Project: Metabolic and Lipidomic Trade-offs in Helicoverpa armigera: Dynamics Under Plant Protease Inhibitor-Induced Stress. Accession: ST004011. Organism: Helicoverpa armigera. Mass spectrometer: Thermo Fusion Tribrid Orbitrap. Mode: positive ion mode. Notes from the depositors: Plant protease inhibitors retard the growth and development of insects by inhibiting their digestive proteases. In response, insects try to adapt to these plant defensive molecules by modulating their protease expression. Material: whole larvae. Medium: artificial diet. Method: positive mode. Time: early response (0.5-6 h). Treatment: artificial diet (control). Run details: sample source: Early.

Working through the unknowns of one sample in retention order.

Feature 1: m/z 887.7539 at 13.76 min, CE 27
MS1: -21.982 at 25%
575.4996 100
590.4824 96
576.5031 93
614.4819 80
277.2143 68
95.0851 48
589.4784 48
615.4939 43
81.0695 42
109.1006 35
Tentative composition C55H100NO7+.

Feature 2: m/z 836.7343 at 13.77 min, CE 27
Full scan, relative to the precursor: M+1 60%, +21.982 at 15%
523.4686 100 C33H63O4+
563.4633 59 C35H63O5+
591.4944 58 C37H67O5+
279.2300 22 C18H31O2+
95.0851 22 C7H11+
261.2195 21 C18H29O+
109.1006 14 C8H13+
81.0695 13 C6H9+
243.2092 10 C18H27+
211.2044 10 C14H27O+
Tentative composition C51H98NO7+.

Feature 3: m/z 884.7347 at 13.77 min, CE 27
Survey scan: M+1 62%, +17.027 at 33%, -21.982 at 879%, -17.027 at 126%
599.4993 100
337.2714 20
601.5150 19
95.0851 7 C7H11+
81.0695 6 C6H9+
263.2349 5
587.4625 5
569.4520 4 C35H62NaO4+
121.1005 4 C9H13+
135.1160 4 C10H15+
Tentative composition C53H99NNaO7+. This ion alone may not settle the call.

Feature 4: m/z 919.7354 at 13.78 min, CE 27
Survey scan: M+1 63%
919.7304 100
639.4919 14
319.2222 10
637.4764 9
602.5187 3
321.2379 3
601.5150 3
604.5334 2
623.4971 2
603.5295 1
Tentative composition C57H100NaO7+.

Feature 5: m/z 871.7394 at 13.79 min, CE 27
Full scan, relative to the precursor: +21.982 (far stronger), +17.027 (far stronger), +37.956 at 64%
277.2143 100 C18H29O2+
615.4944 95 C39H67O5+
577.5154 87 C37H69O4+
179.1419 60 C12H19O+
589.4783 51 C37H65O5+
871.7350 39 precursor
575.4998 37 C37H67O4+
135.1159 22 C10H15+
95.0851 20 C7H11+
591.4943 19 C37H67O5+
Tentative composition C55H99O7+.

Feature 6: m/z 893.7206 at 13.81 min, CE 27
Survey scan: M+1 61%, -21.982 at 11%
893.7147 100 precursor
319.2221 12 C18H32NaO3+
637.4763 10 C39H66NaO5+
613.4763 8
578.5183 4
602.5188 4
575.4999 3
576.5034 3
597.4817 3
577.5145 2
Tentative composition C55H98NaO7+.

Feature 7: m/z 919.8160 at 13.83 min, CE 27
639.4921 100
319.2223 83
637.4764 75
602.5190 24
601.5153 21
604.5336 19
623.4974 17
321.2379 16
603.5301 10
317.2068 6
Tentative composition C57H108NO7+. What was isolated is the M+1 isotope of that ion. The spectrum may be mixed.

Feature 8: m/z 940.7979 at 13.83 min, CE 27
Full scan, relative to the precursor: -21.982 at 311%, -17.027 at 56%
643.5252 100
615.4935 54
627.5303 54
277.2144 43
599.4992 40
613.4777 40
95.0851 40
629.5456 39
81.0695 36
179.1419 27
Small ions: 95.0851 C7H11+, 81.0695 C6H9+.

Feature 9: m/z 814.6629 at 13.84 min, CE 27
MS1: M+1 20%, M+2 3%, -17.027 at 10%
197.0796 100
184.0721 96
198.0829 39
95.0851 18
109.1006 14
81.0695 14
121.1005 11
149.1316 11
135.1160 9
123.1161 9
Small ions: 149.1316 C11H17+, 135.1160 C10H15+, 123.1161 C9H15+, 121.1005 C9H13+, 109.1006 C8H13+, 95.0851 C7H11+, 81.0695 C6H9+.

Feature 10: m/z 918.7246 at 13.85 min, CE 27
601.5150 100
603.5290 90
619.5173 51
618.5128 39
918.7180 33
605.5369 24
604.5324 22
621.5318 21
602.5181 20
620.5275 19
Tentative composition C57H98NaO7+. The spectrum may be mixed.

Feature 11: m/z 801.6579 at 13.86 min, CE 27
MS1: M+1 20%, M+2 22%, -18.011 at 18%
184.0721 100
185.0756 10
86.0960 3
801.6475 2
Probably PC O-38:2, C46H90NO7P, as [M+H]+. What was isolated is the M+1 isotope of that ion.

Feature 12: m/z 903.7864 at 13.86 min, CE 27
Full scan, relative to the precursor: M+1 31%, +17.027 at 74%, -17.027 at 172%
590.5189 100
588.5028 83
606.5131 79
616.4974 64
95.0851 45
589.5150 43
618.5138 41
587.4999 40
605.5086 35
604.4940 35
Composition C56H104NO7+; not identified further. Likely class: Glycerolipids. What was isolated is the M+1 isotope of that ion.

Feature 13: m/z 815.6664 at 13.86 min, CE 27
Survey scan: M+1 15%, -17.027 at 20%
184.0721 100 C5H15NO4P+
197.0795 43 C10H13O4+
198.0829 24
185.0756 11
199.0844 10
95.0851 9 C7H11+
81.0695 7 C6H9+
109.1006 7 C8H13+
602.5188 6
149.1315 5 C11H17+
A weak lead: PC O-38:3, C46H88NO7P, [M+NH4]+. This ion alone may not settle the call.

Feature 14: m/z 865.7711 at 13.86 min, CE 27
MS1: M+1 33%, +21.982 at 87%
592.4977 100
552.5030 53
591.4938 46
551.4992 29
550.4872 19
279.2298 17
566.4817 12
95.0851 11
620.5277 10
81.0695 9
Tentative composition C53H102NO7+.

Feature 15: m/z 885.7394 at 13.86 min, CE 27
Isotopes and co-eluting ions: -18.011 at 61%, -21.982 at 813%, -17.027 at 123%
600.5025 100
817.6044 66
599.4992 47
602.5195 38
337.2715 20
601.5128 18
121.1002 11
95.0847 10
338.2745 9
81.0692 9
Small ions: 81.0692 C6H9+.

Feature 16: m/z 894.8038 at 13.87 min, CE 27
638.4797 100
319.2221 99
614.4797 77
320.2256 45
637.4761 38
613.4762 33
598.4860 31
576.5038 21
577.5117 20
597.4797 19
Tentative composition C55H106NO7+. What was isolated is the M+2 isotope of that ion. The spectrum may be mixed.

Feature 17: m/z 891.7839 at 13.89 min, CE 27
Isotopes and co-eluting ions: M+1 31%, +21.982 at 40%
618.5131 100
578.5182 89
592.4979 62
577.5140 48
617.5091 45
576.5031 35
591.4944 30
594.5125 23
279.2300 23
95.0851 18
Tentative composition C55H104NO7+.

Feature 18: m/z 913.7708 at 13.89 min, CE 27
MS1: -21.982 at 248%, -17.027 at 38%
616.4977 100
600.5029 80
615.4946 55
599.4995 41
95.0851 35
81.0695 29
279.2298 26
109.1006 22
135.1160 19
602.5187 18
Tentative composition C57H102NO7+.

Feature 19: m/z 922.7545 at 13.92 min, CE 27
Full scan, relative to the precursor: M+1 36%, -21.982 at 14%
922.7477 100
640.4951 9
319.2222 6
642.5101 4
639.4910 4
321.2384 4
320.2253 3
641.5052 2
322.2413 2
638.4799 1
Tentative composition C57H102NaO7+.

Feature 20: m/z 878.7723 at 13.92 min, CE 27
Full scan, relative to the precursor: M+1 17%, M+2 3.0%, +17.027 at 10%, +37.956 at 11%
563.4968 100 C36H67O4+
565.5073 89
619.5206 86
579.4906 77 C36H67O5+
564.5031 64
577.5179 53 C37H69O4+
95.0851 52 C7H11+
605.5086 48 C38H69O5+
109.1006 40 C8H13+
81.0695 37 C6H9+
Tentative composition C54H104NO7+. A better scan would help confirm this.

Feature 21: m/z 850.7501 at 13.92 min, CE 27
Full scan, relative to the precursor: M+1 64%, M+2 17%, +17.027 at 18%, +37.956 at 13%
537.4843 100 C34H65O4+
577.4776 62 C36H65O5+
591.4948 47 C37H67O5+
95.0851 25 C7H11+
535.4687 22 C34H63O4+
313.2718 20 C19H37O3+
261.2196 20 C18H29O+
279.2300 19 C18H31O2+
593.5099 18 C37H69O5+
575.5001 16 C37H67O4+
Tentative composition C52H100NO7+.

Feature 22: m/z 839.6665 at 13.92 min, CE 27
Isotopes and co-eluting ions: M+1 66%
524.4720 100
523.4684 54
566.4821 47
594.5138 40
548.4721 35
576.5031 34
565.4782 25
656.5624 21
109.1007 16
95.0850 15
Small ions: 109.1007 C8H13+, 95.0850 C7H11+.

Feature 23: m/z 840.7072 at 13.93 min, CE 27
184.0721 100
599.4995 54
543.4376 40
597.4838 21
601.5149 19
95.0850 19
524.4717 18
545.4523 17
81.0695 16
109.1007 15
Small ions: 109.1007 C8H13+, 95.0850 C7H11+, 81.0695 C6H9+. The spectrum may be mixed.

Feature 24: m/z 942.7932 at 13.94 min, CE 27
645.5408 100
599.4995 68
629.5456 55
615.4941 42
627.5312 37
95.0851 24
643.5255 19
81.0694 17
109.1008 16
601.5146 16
Small ions: 109.1008 C8H13+, 95.0851 C7H11+, 81.0694 C6H9+.

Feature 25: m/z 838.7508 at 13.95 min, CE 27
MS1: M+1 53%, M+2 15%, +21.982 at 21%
523.4685 100 C33H63O4+
565.4788 53 C35H65O5+
593.5098 37 C37H69O5+
547.4683 34
575.5001 30
655.5594 24
95.0850 18 C7H11+
146.9809 15
109.1006 13 C8H13+
313.2712 12 C19H37O3+
Tentative composition C51H100NO7+.

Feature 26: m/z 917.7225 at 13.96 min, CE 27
602.5193 100
618.5142 65
601.5161 47
620.5295 43
617.5106 32
600.5040 22
604.5347 22
95.0852 21 C7H11+
619.5259 21
81.0696 16 C6H9+
Tentative composition C57H98NaO7+. The spectrum may be mixed.

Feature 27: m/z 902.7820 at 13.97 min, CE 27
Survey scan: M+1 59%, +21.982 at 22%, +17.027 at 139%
589.5154 100 C38H69O4+
615.4945 52 C39H67O5+
605.5101 50 C38H69O5+
95.0851 27 C7H11+
279.2300 22 C18H31O2+
587.4998 19 C38H67O4+
603.4918 19 C38H67O5+
617.5101 19 C39H69O5+
81.0695 19 C6H9+
261.2196 17 C18H29O+
Tentative composition C56H104NO7+.

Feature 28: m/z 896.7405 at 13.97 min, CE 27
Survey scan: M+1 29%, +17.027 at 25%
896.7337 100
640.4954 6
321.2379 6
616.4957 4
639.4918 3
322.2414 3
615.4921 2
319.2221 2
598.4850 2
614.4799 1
Tentative composition C55H100NaO7+.

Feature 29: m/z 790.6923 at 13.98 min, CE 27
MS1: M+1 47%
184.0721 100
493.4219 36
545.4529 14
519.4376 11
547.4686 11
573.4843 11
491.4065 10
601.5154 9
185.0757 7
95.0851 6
Probably SM 40:0;O2, C45H93N2O6P, as [M+H]+. What was isolated is the M+1 isotope of that ion.

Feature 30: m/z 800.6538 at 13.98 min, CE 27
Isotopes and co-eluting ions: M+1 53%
184.0722 100 C5H15NO4P+
86.0960 3
Probably PC O-38:2, C46H90NO7P, as [M+H]+.

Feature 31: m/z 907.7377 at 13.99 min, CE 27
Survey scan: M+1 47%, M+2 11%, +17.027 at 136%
907.7310 100 precursor
319.2224 9
637.4761 6 C39H66NaO5+
627.4896 6
578.5831 4
592.5345 3
100.8572 3
602.5187 3
839.6224 3
639.4921 3
Tentative composition C56H100NaO7+.

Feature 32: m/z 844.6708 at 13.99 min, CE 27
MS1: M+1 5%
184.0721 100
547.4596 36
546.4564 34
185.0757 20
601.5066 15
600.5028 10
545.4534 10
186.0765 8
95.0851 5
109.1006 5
Probably PC 40:2, C48H92NO8P, as [M+H]+. What was isolated is the M+2 isotope of that ion.

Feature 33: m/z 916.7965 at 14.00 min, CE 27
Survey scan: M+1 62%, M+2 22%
601.5153 100 C39H69O4+
617.5100 53 C39H69O5+
619.5255 40 C39H71O5+
599.4998 23 C39H67O4+
603.5301 17 C39H71O4+
95.0851 15 C7H11+
263.2352 14 C18H31O+
337.2715 12 C21H37O3+
109.1006 12 C8H13+
81.0695 11 C6H9+
Tentative composition C57H106NO7+.

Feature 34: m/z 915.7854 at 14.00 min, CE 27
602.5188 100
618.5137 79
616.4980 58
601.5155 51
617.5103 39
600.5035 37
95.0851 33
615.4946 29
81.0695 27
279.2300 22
Tentative composition C57H104NO7+.
